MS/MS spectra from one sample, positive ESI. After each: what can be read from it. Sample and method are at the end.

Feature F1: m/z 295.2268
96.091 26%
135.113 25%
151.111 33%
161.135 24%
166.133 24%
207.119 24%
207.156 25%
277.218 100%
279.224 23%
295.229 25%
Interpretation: Best ion formula, uncertain: C18H31O3+. Some main peaks are unassigned, so the spectrum may be mixed. It comes off at 372 s.

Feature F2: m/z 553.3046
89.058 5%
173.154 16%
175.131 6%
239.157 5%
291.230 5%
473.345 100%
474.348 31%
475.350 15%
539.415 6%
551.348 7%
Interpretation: Best ion formula, uncertain: C24H50NaO10S+. A better scan would help confirm this. It comes off at 380 s.
Possible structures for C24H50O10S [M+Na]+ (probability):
  CCCCCCCCCCCCOCCOCCOCCOCCOCCOCCOS(=O)(=O)O, p=29%
  not listed, p=71%
Peaks:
  473.345: C24H50NaO7+
  173.154: C10H21O2+
  89.058: C4H9O2+

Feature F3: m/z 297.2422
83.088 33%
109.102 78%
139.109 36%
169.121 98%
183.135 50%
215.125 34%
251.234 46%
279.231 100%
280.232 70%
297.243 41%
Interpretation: Best ion formula, uncertain: C18H33O3+. Some main peaks are unassigned, so the spectrum may be mixed. It comes off at 381 s.

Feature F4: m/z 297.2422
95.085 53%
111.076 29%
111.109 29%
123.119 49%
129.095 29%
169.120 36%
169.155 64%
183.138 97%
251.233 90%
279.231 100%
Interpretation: Composition C18H33O3+; not identified further. It comes off at 382 s.

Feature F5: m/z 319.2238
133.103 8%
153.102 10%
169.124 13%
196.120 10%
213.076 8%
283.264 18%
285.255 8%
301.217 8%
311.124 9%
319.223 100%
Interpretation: Best ion formula, uncertain: C18H32NaO3+. Another ion of the same compound would help confirm this. It comes off at 384 s.

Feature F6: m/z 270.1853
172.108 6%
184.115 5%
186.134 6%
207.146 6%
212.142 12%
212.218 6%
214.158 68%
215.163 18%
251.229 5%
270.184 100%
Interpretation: Likely formula C18H23NO ([M+H]+, ion C18H24NO+). A better scan would help confirm this. It comes off at 385 s.
Possible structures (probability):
  Allylprodine, C=CCC1CN(C)CCC1(OC(=O)CC)c1ccccc1 as [M+H-H2O]+, p=15%
  CC(=O)CC(C)c1cncc(C2C(C)=CC=CC2C)c1 as [M+H]+, p=6%
  CC(C)(C)c1ccc(C=C2C(=O)C3CCN2CC3)cc1 as [M+H]+, p=4%
  not listed, p=75%
Peaks:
  270.184: C18H24NO+ (precursor)
  214.158: C15H20N+
  212.142: C15H18N+

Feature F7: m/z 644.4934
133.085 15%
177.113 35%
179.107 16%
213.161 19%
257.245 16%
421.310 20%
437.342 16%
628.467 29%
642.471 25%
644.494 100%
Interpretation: Best ion formula, uncertain: C32H70NO11+. A better scan would help confirm this. It comes off at 396 s.

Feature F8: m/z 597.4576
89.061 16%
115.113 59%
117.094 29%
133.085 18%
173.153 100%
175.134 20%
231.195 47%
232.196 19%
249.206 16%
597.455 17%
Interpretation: Best ion formula, uncertain: C31H65O10+. It comes off at 397 s.
Possible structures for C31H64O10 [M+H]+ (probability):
  CCCCOCC(C)OCC(C)OCC(C)OCC(C)OCC(C)OCC(C)OCC(C)OCC(C)OCC(C)O, p=20%
  CCCCOC(C)COC(C)COC(C)COC(C)COC(C)COC(C)COC(C)COC(C)COC(C)CO, p=18%
  COCCOCC(C)OCC(C)OCC(C)OCC(C)OCC(C)OCC(C)OCC(C)OCC(C)OCC(C)C, p=4%
  not listed, p=58%
Peaks:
  597.455: C31H65O10+ (precursor)
  249.206: C13H29O4+
  231.195: C13H27O3+
  175.134: C9H19O3+
  173.153: C10H21O2+
  133.085: C6H13O3+
  115.113: C7H15O+
  89.061: C4H9O2+

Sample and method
Organism or sample type: Homo sapiens
Instrument: maXis
Study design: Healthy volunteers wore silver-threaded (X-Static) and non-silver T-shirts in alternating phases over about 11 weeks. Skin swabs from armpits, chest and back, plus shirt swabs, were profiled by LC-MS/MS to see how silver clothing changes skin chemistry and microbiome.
Sample: clinical group: healthy; time: Week 8; method: reverse phase C18, positive ESI, Maxis Impact II; material: skin swab, armpit
Data set: Lululemon clothes study
